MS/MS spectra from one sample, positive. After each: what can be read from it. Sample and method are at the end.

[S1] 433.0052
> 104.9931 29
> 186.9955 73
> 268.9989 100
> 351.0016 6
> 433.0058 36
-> Probably not a sample metabolite as such: salt cluster ion, C10H15O10Na6+. RT 0.4 min.

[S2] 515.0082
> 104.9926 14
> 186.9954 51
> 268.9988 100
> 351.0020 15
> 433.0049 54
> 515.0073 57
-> Probably not a sample metabolite as such: salt cluster ion, C12H18O12Na7+. RT 0.4 min.

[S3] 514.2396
> 155.0700 7 "C8H11O3+"
> 173.0807 8 "C8H13O4+"
> 217.1057 18
> 219.0770 29 "C11H11N2O3+"
> 261.1337 7 "C12H21O6+"
> 281.1160 16
> 325.1357 5
> 391.1552 4
> 394.1584 4
> 435.1818 12
> 479.1898 5
> 479.2306 12
> 497.2131 86 "C23H33N2O10+"
> 514.2396 100 "precursor"
-> Ion C23H36N3O10+, likely [M+NH4]+ of C23H32N2O10; structure open. RT 0.5 min.

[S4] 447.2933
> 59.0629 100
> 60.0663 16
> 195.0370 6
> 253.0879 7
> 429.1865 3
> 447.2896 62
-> The ion is C21H44NaO8+. This ion alone may not settle the call. RT 0.5 min.

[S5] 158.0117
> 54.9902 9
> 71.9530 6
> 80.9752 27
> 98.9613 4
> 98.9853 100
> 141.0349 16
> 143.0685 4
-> Reads as inorganic or metal-containing ion. RT 0.9 min.

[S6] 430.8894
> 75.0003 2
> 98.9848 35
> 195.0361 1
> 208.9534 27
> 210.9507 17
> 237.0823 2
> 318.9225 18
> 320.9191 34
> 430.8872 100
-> Reads as inorganic or metal-containing ion. RT 0.9 min.

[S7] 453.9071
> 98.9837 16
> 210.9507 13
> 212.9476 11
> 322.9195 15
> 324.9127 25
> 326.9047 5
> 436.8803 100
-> Reads as inorganic or metal-containing ion. RT 0.9 min.

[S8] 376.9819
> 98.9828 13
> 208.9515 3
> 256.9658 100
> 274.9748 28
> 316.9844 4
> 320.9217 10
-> Reads as inorganic or metal-containing ion. RT 0.9 min.

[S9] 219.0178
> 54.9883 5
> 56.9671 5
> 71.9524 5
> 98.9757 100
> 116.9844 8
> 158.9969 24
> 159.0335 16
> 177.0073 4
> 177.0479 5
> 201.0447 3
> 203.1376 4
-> Reads as metal adduct ion. RT 1.3 min.

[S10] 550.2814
> 119.0474 5
> 119.0859 39 "C9H11+"
> 265.1073 11 "C14H17O5+"
> 399.1843 9
> 429.9263 3
> 489.9758 6
> 533.1517 3
> 533.2564 100 "C32H37O7+"
> 550.2841 38 "precursor"
-> Best ion formula, uncertain: C32H40NO7+. RT 1.3 min.

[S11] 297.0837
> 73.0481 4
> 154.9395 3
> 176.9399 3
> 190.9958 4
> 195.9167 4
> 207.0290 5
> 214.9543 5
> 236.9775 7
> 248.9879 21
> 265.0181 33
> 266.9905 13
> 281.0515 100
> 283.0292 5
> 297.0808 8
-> Reads as siloxane background ion. RT 1.4 min.

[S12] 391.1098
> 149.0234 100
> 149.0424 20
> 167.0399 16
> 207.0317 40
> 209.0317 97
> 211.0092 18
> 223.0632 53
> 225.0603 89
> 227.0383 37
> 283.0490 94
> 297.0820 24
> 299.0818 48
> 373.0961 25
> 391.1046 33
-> No formula scored well. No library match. RT 1.4 min.

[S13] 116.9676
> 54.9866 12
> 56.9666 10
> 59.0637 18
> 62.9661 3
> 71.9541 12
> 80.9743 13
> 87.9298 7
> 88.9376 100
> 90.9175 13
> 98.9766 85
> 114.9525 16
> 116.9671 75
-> Reads as inorganic or metal-containing ion. RT 1.6 min.

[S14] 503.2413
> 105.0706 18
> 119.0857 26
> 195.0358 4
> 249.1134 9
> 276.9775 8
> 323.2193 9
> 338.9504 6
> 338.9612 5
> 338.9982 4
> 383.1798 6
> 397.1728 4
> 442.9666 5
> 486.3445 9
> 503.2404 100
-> Small ions: 119.0857 C9H11+, 105.0706 C8H9+. No formula scored well. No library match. RT 1.8 min.

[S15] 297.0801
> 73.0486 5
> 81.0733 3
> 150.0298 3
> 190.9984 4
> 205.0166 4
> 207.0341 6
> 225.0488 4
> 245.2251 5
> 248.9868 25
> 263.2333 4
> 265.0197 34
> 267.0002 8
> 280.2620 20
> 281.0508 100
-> Reads as siloxane background ion. RT 2.2 min.

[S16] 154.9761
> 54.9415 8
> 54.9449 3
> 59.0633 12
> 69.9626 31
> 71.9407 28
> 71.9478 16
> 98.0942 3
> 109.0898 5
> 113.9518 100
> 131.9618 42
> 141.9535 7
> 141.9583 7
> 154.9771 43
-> Reads as inorganic or metal-containing ion. RT 2.4 min.

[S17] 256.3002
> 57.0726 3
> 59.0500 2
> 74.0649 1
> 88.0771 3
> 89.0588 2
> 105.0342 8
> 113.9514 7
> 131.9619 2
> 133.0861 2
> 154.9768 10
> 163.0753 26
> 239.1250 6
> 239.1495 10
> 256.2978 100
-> Best ion formula, uncertain: C17H38N+. This spectrum alone may not be enough to confirm it. RT 2.5 min.

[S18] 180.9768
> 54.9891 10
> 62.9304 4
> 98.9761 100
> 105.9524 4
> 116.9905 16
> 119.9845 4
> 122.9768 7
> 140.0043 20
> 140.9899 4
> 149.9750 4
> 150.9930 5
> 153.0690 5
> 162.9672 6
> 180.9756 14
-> Reads as inorganic or metal-containing ion. RT 2.7 min.

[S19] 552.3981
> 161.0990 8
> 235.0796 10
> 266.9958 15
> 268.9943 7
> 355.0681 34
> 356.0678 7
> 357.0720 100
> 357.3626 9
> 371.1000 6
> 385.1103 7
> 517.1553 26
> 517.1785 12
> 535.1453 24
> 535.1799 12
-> Best ion formula, uncertain: C28H59NO7P+. A better scan would help confirm this. Some main peaks are unassigned, so the spectrum may be mixed. RT 3.1 min.

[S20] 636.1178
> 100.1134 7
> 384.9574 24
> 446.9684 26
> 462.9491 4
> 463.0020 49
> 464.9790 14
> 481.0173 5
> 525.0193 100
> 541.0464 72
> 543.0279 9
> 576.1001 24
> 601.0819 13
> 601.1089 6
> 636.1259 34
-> Mass differences fit H2O + NH3 to 601.0819, C2H4O2 to 576.1001. Small ions: 100.1134 C6H14N+. No formula scored well. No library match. RT 3.1 min.

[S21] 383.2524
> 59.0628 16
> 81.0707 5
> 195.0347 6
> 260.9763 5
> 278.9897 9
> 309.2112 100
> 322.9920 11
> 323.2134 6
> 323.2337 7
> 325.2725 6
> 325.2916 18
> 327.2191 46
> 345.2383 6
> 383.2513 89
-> Best ion formula, uncertain: C20H40KO4+. This ion alone may not settle the call. RT 3.2 min.

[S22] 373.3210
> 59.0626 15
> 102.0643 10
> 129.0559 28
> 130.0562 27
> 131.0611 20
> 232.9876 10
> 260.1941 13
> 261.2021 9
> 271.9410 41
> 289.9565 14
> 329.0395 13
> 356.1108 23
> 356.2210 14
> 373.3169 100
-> Best ion formula, uncertain: C22H43O4+. The selected precursor is its M+2 isotope peak. RT 3.5 min.

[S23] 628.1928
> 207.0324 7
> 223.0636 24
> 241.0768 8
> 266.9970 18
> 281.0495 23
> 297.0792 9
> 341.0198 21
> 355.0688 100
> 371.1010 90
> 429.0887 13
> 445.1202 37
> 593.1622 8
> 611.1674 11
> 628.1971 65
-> Mass differences fit NH3 to 611.1674. No formula scored well. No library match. RT 3.6 min.

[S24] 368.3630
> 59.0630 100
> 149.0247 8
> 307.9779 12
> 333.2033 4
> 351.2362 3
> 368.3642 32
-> Best ion formula, uncertain: C22H46N3O+. This ion alone may not settle the call. Some main peaks are unassigned, so the spectrum may be mixed. RT 3.7 min.

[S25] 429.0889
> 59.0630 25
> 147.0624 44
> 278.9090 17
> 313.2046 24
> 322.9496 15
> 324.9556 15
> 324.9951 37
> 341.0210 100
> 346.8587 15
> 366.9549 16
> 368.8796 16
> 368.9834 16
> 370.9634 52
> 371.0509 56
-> Reads as siloxane background ion. A better scan would help confirm this. RT 3.7 min.

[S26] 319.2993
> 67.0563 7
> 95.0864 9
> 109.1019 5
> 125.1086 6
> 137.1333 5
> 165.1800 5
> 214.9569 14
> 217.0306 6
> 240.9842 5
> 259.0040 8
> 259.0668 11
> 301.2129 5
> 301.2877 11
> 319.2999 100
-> Best ion formula, uncertain: C22H39O+. A better scan would help confirm this. RT 3.9 min.

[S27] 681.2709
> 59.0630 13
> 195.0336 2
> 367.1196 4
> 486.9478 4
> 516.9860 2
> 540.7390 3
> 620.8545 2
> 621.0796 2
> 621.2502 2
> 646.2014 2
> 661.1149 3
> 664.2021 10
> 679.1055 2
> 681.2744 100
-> Mass differences fit C2H4O2 to 621.2502. No formula scored well. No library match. RT 4.2 min.

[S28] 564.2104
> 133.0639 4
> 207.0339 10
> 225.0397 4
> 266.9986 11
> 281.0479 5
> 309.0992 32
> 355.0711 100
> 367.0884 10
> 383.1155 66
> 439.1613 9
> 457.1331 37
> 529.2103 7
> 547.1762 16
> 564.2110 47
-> Reads as siloxane background ion. RT 4.2 min.

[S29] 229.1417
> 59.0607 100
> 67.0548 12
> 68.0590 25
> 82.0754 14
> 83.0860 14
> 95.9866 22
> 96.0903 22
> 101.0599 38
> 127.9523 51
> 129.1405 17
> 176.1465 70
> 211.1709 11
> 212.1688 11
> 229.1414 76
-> Best ion formula, uncertain: C12H21O4+. This spectrum alone may not be enough to confirm it. RT 4.3 min.

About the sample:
This injection: run type: standard; method: positive ion mode; material: lipid standards
Project: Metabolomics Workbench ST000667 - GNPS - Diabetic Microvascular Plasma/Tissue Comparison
